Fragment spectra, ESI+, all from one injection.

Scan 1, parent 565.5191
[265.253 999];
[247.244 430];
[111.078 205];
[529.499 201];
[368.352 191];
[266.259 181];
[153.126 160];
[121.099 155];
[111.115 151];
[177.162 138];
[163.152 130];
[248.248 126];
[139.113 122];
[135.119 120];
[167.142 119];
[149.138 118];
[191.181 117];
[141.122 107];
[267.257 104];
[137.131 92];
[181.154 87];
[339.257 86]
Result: Composition C36H69O4+; not identified further. tR 514 s.

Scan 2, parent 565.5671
[310.311 999] (C20H40NO+);
[282.279 920] (C18H36NO+);
[299.301 223];
[281.294 207] (C18H37N2+);
[283.282 207];
[327.337 166] (C20H43N2O+);
[309.330 147];
[300.308 90];
[311.319 87];
[565.560 67] (C36H73N2O2+ precursor);
[563.376 41];
[139.150 41]
Result: Ion formula probably C36H73N2O2+. The call may need more than this one scan. Estimated probability 0.83. tR 576 s.
Chance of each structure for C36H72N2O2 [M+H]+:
N-[2-(hexadecanoylamino)ethyl]octadecanamide, CCCCCCCCCCCCCCCCCC(=O)NCCNC(=O)CCCCCCCCCCCCCCC 0.11
CCCCCCCCCCCCCCCC(=O)NCCN(CC)C(=O)CCCCCCCCCCCCCCC (in silico) 0.05
something else 0.84

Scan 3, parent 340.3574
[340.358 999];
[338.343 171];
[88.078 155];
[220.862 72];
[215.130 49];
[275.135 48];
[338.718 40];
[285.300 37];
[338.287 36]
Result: Ion formula probably C22H46NO+. tR 573 s.

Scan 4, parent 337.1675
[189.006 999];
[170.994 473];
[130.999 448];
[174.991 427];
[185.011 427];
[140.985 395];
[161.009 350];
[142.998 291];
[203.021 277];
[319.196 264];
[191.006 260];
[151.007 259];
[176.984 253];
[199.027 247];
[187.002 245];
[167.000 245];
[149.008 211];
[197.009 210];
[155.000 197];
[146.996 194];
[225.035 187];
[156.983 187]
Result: Likely metal adduct ion. Estimated probability 0.71. tR 486 s.

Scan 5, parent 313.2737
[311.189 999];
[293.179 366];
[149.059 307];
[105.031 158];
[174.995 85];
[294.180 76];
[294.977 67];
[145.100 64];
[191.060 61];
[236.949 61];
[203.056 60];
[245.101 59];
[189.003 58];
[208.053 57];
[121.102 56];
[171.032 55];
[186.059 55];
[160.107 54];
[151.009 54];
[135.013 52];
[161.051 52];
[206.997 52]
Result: Ion formula probably C19H37O3+. Another ion of the same compound would help confirm this. Much of the strong signal is not assigned to this ion. tR 474 s.

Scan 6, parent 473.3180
[361.193 999] (C21H30O3P+);
[305.131 557] (C17H22O3P+);
[249.068 205] (C13H14O3P+);
[362.193 175];
[417.255 167] (C25H38O3P+ (loss of C4H8));
[307.105 110];
[306.142 106];
[247.023 75];
[250.085 69];
[142.016 61];
[261.977 54];
[239.109 53];
[181.981 53];
[409.266 52];
[417.290 52];
[157.904 48];
[349.035 47];
[229.094 47];
[109.104 46];
[413.741 46];
[325.151 44];
[248.177 44]
Result: Likely formula C29H45O3P ([M+H]+, ion C29H46O3P+). Likely class: Benzene and substituted derivatives. A better scan would help confirm this. Estimated probability 0.70. tR 559 s.
Chance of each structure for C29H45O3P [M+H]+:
bis(2,4-ditert-butylphenyl) methyl phosphite, COP(Oc1ccc(C(C)(C)C)cc1C(C)(C)C)Oc1ccc(C(C)(C)C)cc1C(C)(C)C 0.19
CC(C)(C)c1ccc(OP(C)(=O)Oc2ccc(C(C)(C)C)cc2C(C)(C)C)c(C(C)(C)C)c1 0.10
something else 0.71

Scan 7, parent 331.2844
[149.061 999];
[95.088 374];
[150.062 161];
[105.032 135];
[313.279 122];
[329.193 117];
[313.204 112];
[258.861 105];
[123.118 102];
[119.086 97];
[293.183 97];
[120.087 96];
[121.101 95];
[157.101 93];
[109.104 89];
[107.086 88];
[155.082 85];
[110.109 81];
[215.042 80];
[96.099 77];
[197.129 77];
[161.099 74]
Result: Ion formula probably C19H39O4+. tR 479 s.

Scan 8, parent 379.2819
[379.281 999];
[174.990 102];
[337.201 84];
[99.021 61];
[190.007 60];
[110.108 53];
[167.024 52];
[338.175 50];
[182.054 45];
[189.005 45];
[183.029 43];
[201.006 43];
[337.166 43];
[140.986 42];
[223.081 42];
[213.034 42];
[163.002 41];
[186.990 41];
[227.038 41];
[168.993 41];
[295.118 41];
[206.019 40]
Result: Composition C21H40NaO4+; not identified further. Another ion of the same compound would help confirm this. tR 487 s.

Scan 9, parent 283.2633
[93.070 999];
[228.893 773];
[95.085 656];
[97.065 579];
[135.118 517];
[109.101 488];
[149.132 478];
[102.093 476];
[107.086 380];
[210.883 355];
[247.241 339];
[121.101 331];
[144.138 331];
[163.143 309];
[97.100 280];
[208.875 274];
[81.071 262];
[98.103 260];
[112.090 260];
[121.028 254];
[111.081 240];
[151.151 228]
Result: Composition C18H35O2+; not identified further. Much of the strong signal is not assigned to this ion. tR 511 s.

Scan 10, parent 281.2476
[95.086 999] (C7H11+);
[133.102 973] (C10H13+);
[109.101 764] (C8H13+);
[121.101 690] (C9H13+);
[107.086 671] (C8H11+);
[105.070 553] (C8H9+);
[147.117 528] (C11H15+);
[161.132 515];
[93.070 485] (C7H9+);
[119.085 475] (C9H11+);
[245.227 407] (C18H29+ (loss of 2 H2O));
[149.137 394];
[175.149 354];
[96.089 353];
[189.166 298];
[135.115 262];
[148.119 260];
[91.055 246];
[123.079 238];
[97.101 219] (C7H13+);
[81.070 195] (C6H9+);
[137.132 166] (C10H17+)
Result: Composition C18H33O2+; not identified further. A better scan would help confirm this. Estimated probability 0.98. tR 486 s.

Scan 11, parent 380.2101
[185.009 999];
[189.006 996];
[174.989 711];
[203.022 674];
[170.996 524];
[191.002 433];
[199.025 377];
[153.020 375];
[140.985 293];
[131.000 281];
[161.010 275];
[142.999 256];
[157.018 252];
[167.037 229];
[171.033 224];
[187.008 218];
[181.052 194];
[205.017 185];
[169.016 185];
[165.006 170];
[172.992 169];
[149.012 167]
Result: Likely metal adduct ion. Estimated probability 0.60. tR 513 s.

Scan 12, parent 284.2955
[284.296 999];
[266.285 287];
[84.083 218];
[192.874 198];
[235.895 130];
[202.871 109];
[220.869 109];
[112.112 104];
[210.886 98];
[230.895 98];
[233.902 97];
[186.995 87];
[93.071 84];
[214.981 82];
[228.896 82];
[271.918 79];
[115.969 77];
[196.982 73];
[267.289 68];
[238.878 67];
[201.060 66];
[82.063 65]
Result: Ion formula probably C18H38NO+. tR 557 s.

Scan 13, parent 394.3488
[394.348 999] (C28H44N+ precursor);
[134.097 169] (C9H12N+);
[322.252 121] (C23H32N+ (loss of C5H12));
[323.255 30];
[135.101 18];
[356.261 11];
[324.263 10];
[251.167 9];
[116.060 7];
[355.267 7]
Result: Tentatively DODPA, CC(C)(C)CC(C)(C)c1ccc(Nc2ccc(C(C)(C)CC(C)(C)C)cc2)cc1 (C28H43N, [M+H]+). A better scan would help confirm this. Estimated probability 0.63. tR 594 s.
Chance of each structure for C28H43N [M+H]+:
DODPA, CC(C)(C)CC(C)(C)c1ccc(Nc2ccc(C(C)(C)CC(C)(C)C)cc2)cc1 0.63
CCC(C)CC(C)(C)c1ccc(Nc2ccc(C(C)(C)CC(C)(C)C)cc2)cc1 0.04
something else 0.33

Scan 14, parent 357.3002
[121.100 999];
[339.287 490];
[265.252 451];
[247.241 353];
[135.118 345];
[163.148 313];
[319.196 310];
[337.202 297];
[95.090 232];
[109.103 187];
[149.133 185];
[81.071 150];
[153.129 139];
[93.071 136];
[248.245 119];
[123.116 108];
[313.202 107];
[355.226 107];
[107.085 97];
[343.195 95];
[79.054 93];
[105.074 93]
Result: Composition C21H41O4+; not identified further. A better scan would help confirm this. tR 488 s.

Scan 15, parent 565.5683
[310.311 999] (C20H40NO+);
[282.280 762] (C18H36NO+);
[311.316 240];
[283.283 195];
[281.293 178];
[299.309 172];
[328.343 165];
[327.333 164];
[309.325 100] (C20H41N2+);
[365.105 79];
[310.372 60];
[107.973 55];
[410.812 52];
[506.358 50];
[158.046 50];
[484.665 49];
[284.288 44];
[312.316 44];
[300.317 43];
[338.172 43];
[204.863 42];
[173.015 40]
Result: Likely N-[2-(hexadecanoylamino)ethyl]octadecanamide, CCCCCCCCCCCCCCCCCC(=O)NCCNC(=O)CCCCCCCCCCCCCCC or a close isomer (C36H72N2O2, [M+H]+). Likely class: Fatty Acyls. A better scan would help confirm this. Estimated probability 0.74. tR 546 s.
Chance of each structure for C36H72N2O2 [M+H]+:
N-[2-(hexadecanoylamino)ethyl]octadecanamide, CCCCCCCCCCCCCCCCCC(=O)NCCNC(=O)CCCCCCCCCCCCCCC 0.74
something else 0.26

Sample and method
Organism or sample type: Homo sapiens
Instrument: maXis
Material: breast milk
Method: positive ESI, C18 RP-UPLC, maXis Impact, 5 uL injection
Clinical group: healthy
Extract: methanol-water (4:1)
